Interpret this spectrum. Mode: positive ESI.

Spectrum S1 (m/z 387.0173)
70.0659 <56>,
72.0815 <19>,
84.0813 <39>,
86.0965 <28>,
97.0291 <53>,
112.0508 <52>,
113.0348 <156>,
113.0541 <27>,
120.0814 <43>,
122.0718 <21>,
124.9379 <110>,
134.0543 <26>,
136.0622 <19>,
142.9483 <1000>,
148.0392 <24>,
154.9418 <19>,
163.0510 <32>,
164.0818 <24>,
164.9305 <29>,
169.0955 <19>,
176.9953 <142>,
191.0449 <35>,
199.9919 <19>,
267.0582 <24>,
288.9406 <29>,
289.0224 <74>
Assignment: Low-mass fragments fit 113.0348 C4H5N2O2+, 112.0508 C4H6N3O+, 97.0291 C5H5O2+, 70.0659 C4H8N+. Elutes at 27 s.

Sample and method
Organism or sample type: Mus musculus
MS platform: Q Exactive Plus
Preparation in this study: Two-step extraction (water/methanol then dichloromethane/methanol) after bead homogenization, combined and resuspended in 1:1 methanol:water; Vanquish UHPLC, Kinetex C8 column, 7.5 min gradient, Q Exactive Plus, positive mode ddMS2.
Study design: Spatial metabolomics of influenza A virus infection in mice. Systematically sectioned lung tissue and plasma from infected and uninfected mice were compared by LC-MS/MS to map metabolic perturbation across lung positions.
Treatment: influenza A virus infection
Latitude and longitude as deposited: 35.19 N, 97.44 W
Method: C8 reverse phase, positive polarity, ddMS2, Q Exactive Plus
Material: lung tissue
Extract: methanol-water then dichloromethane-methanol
Health: influenza
Study: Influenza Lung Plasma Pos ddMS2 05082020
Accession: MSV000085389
